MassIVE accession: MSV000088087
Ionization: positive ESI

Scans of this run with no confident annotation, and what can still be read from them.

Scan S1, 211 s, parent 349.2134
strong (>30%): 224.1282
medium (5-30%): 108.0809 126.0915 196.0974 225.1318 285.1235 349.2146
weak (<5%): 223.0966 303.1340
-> Small ions: 126.0915 C7H12NO+, 108.0809 C7H10N+.

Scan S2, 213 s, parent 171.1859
strong (>30%): 100.1122 [C6H14N+ (loss of C4H9N)] 113.1075 [C6H13N2+ (loss of C4H10)] 142.1468
medium (5-30%): 72.0447 72.0811 [C4H10N+ (loss of C6H13N)] 86.0966 [C5H12N+ (loss of C5H11N)] 88.9526 89.0710 111.0806 130.9668 143.1500 148.9771 150.0143 171.1857 [C10H23N2+ precursor]
-> Likely formula C10H22N2 ([M+H]+, ion C10H23N2+). Estimated probability 0.88.
Candidates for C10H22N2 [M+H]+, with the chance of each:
  N,N,N',N'-tetraethylethene-1,2-diamine, CCN(C=CN(CC)CC)CC, p=0.15
  none of these, p=0.85

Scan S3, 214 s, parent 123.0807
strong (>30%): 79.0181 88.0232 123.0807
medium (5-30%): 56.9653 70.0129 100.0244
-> Likely formula C8H10O ([M+H]+, ion C8H11O+).

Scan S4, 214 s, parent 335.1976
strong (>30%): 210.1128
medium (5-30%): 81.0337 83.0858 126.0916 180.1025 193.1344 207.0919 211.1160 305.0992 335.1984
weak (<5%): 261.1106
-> Small ions: 126.0916 C7H12NO+, 83.0858 C6H11+, 81.0337 C5H5O+.

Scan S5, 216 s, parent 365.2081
strong (>30%): 148.0759 [C9H10NO+] 166.0864 [C9H12NO2+]
medium (5-30%): 136.0760 [C8H10NO+] 138.0917 [C8H12NO+] 167.0897 194.0816 [C10H12NO3+] 231.1492 [C14H19N2O+] 273.1597 [C16H21N2O2+ (loss of C3H8O3)] 291.1703 [C16H23N2O3+ (loss of C3H6O2)] 301.1547 [C17H21N2O3+ (loss of C2H8O2)] 319.1653 [C17H23N2O4+ (loss of C2H6O)]
weak (<5%): 149.0791 222.1125 [C12H16NO3+] 274.1632
-> Best ion formula, uncertain: C19H29N2O5+. Estimated probability 0.75.

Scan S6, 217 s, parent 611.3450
strong (>30%): 180.1022 [C10H14NO2+] 303.1704 [C17H23N2O3+] 319.1653 [C17H23N2O4+]
medium (5-30%): 126.0917 [C7H12NO+] 164.0706 [C9H10NO2+] 168.1023 [C9H14NO2+] 181.1056 259.1450 [C15H19N2O2+] 287.1393 [C16H19N2O3+] 301.1542 [C17H21N2O3+] 304.1736 320.1680 361.1759 [C19H25N2O5+] 486.2585
-> Likely formula C33H46N4O7 ([M+H]+, ion C33H47N4O7+). Estimated probability 0.84.

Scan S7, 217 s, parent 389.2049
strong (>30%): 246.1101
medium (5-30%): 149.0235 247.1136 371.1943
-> Formula candidates: C19H30N2NaO5+ 0.16.

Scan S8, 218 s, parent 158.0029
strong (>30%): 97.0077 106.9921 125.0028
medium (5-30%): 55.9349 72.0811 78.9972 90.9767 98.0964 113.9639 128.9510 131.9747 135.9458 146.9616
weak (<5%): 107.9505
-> No confident match or formula.

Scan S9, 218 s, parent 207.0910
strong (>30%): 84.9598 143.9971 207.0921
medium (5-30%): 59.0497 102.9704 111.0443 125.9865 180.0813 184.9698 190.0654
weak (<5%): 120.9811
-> Composition C14H11N2+; not identified further. May be an in-source fragment. Much of the strong signal is not assigned to this ion.

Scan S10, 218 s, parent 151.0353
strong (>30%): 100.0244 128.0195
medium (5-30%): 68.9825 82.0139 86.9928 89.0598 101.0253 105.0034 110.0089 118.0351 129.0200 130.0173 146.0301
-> Reads as magnesium adduct ion (MgC5H7N2O2+). Estimated probability 0.79.

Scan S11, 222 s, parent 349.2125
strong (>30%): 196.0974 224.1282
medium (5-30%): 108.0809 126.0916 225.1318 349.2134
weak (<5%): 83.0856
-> Formula candidates: C19H29N2O4+ 0.85. The first would be C19H28N2O4 as [M+H]+. If C19H29N2O4+: assigned ions: 224.1282 C12H18NO3+, 196.0974 C10H14NO3+, 126.0916 C7H12NO+, 108.0809 C7H10N+, 83.0856 C6H11+.

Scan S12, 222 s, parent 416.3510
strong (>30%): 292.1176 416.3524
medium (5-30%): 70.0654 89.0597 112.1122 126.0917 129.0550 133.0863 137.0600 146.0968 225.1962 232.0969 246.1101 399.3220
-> Best ion formula, uncertain: C27H46NO2+. A better scan would help confirm this.

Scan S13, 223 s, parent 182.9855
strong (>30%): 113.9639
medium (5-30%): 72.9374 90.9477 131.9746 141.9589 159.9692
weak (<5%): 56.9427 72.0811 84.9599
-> Reads as inorganic or metal-containing ion. Estimated probability 0.80.

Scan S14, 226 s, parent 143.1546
strong (>30%): 84.9598 100.1121 [C6H14N+ (loss of C2H5N)] 114.1154 121.9664
medium (5-30%): 72.0811 [C4H10N+ (loss of C4H9N)] 79.0181 85.0761 [C4H9N2+ (loss of C4H10)] 98.0965 [C6H12N+ (loss of C2H7N)] 102.9703 103.9557 115.1187 120.0239 122.0195 143.1545 [C8H19N2+ precursor]
-> Likely formula C8H18N2 ([M+H]+, ion C8H19N2+). Estimated probability 0.74.

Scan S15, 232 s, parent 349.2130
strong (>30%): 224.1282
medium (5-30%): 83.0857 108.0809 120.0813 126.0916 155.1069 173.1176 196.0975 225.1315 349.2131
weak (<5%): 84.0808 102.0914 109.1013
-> Small ions: 173.1176 C9H17O3+, 155.1069 C9H15O2+, 126.0916 C7H12NO+, 120.0813 C8H10N+, 108.0809 C7H10N+, 83.0857 C6H11+. Formula candidates: C19H29N2O4+ 0.14.

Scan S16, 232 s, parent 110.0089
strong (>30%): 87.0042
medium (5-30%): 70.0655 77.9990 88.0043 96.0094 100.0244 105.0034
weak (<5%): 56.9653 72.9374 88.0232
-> Reads as magnesium adduct ion (MgC3H4NO2+). Estimated probability 0.94.

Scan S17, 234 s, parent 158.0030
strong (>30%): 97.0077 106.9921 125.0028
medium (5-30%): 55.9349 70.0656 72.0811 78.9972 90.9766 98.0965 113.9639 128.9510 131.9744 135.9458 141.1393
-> Unassigned.

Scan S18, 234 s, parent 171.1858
strong (>30%): 100.1121 [C6H14N+ (loss of C4H9N)] 142.1468
medium (5-30%): 72.0447 72.0811 [C4H10N+ (loss of C6H13N)] 86.0965 [C5H12N+ (loss of C5H11N)] 88.9527 89.0710 101.1156 113.1075 [C6H13N2+ (loss of C4H10)] 122.0194 143.1499 148.9770 150.0145 171.1858 [C10H23N2+ precursor]
-> Likely formula C10H22N2 ([M+H]+, ion C10H23N2+). Estimated probability 0.87.
Candidates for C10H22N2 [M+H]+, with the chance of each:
  N,N,N',N'-tetraethylethene-1,2-diamine, CCN(C=CN(CC)CC)CC, p=0.15
  none of these, p=0.85

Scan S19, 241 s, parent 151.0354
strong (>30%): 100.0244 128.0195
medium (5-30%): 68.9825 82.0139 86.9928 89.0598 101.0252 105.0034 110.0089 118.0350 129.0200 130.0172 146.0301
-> Reads as magnesium adduct ion (MgC5H7N2O2+). Estimated probability 0.79.

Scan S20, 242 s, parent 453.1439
strong (>30%): 223.0867 [C14H11N2O+] 251.0928 [C14H11N4O+]
medium (5-30%): 168.0809 [C12H10N+] 194.0732 [C11H13ClN+] 195.0922 [C13H11N2+] 196.0763 [C13H10NO+] 203.0588 [C8H12ClN2O2+] 205.0764 [C14H9N2+] 206.0603 [C14H8NO+] 224.0902 252.0966
weak (<5%): 207.0919 [C14H11N2+] 222.0788 [C11H13ClN3+]
-> Tentatively CCCCc1nc(Cl)c(C(=O)O)n1Cc1ccc(-c2ccc(O)cc2-c2nn[nH]n2)cc1 or a related isomer (C22H21ClN6O3, [M+H]+). Estimated probability 0.52.
Candidates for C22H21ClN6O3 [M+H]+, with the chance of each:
  CCCCc1nc(Cl)c(C(=O)O)n1Cc1ccc(-c2ccccc2-c2nn[nH]n2)c(O)c1 (in silico), p=0.09
  CCCCc1nc(Cl)c(C(=O)O)n1Cc1ccc(-c2ccc(O)cc2-c2nn[nH]n2)cc1, p=0.08
  CCCCc1nc(Cl)c(C(=O)O)n1Cc1ccc(-c2cc(O)ccc2-c2nn[nH]n2)cc1 (in silico), p=0.04
  none of these, p=0.79

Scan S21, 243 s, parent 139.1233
strong (>30%): 139.1234 [C8H15N2+ precursor]
medium (5-30%): 56.9653 70.0654 [C4H8N+ (loss of C4H7N)] 74.0967 [C4H12N+ (loss of C4H3N)] 98.0965 [C6H12N+ (loss of C2H3N)] 111.0917 [C6H11N2+ (loss of C2H4)] 113.9640 116.9721
weak (<5%): 95.0854 [C7H11+ (loss of CH4N2)] 96.0808 [C6H10N+ (loss of C2H5N)] 97.0648 97.0762 [C5H9N2+ (loss of C3H6)] 98.9613 111.9684
-> Best ion formula, uncertain: C8H15N2+. The call may need more than this one scan. Estimated probability 0.73.

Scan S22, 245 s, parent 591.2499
strong (>30%): 324.1397 [C20H19FNO2+]
medium (5-30%): 79.0545 107.0493 [C7H7O+] 109.0450 [C7H6F+] 270.0930 [C16H13FNO2+] 282.0930 [C17H13FNO2+] 296.1441 308.0718 310.1238 312.1401 [C19H19FNO2+] 322.1234 325.1429 452.1887 454.2039 [C26H29FNO5+]
-> Likely formula C33H35FN2O7 ([M+H]+, ion C33H36FN2O7+). Estimated probability 0.75.
Candidates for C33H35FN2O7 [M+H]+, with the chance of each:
  CC(C)C1(C(=O)Nc2ccccc2)C(=O)N(CCC(O)CC(O)CC(=O)O)C(c2ccc(F)cc2)=C1c1ccc(O)cc1 (in silico), p=0.11
  none of these, p=0.89

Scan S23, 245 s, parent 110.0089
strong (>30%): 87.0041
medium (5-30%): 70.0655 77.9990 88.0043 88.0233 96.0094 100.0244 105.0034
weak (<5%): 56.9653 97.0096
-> Reads as magnesium adduct ion (MgC3H4NO2+). Estimated probability 0.94.

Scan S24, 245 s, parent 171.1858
strong (>30%): 100.1121 [C6H14N+ (loss of C4H9N)] 142.1468
medium (5-30%): 72.0811 [C4H10N+ (loss of C6H13N)] 86.0966 [C5H12N+ (loss of C5H11N)] 88.9526 89.0710 101.1156 113.1075 [C6H13N2+ (loss of C4H10)] 122.0193 130.9667 143.1502 148.9773 150.0143 171.1858 [C10H23N2+ precursor]
-> Likely formula C10H22N2 ([M+H]+, ion C10H23N2+). Estimated probability 0.87.
Candidates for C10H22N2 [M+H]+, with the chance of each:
  N,N,N',N'-tetraethylethene-1,2-diamine, CCN(C=CN(CC)CC)CC, p=0.15
  none of these, p=0.85

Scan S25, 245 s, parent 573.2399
strong (>30%): 310.1239 324.1395 454.2022
medium (5-30%): 107.0494 [C7H7O+] 109.0450 [C7H6F+] 282.0928 [C17H13FNO2+] 296.1455 [C19H19FNO+] 308.0723 [C18H11FNO3+] 311.1271 312.1398 [C19H19FNO2+] 322.1235 325.1424 452.1866 455.2046
-> Likely formula C33H33FN2O6 ([M+H]+, ion C33H34FN2O6+). Estimated probability 0.86.
Candidates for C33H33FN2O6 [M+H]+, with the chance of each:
  CC(C)C1(C(=O)Nc2ccccc2)C(=O)N(CCC2CC(O)CC(=O)O2)C(c2ccc(F)cc2)=C1c1ccc(O)cc1 (in silico), p=0.09
  CC(C)C1(C(=O)Nc2ccccc2)C(=O)N(CCC2CC(O)CC(=O)O2)C(c2ccc(F)cc2O)=C1c1ccccc1 (in silico), p=0.04
  none of these, p=0.87

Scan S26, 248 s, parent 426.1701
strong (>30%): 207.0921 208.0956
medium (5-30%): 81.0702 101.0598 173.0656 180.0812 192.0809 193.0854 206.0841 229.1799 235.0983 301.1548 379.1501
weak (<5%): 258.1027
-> Small ions: 101.0598 C5H9O2+, 81.0702 C6H9+.

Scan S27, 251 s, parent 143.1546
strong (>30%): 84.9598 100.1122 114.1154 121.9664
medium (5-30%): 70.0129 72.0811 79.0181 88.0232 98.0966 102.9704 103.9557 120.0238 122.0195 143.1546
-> Likely formula C8H18N2 ([M+H]+, ion C8H19N2+). Much of the strong signal is not assigned to this ion.

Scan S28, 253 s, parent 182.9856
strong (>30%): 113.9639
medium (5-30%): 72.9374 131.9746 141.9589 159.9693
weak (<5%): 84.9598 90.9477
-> Reads as inorganic or metal-containing ion. Estimated probability 0.80.

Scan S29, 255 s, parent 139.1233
strong (>30%): 139.1234 [C8H15N2+ precursor]
medium (5-30%): 56.9653 70.0655 [C4H8N+ (loss of C4H7N)] 74.0967 [C4H12N+ (loss of C4H3N)] 98.0966 [C6H12N+ (loss of C2H3N)] 113.9638 116.9721
weak (<5%): 95.0857 [C7H11+ (loss of CH4N2)] 97.0650 97.0761 [C5H9N2+ (loss of C3H6)] 111.0918 [C6H11N2+ (loss of C2H4)] 111.9686 121.0399 124.1125
-> Best ion formula, uncertain: C8H15N2+. The call may need more than this one scan. Estimated probability 0.73.
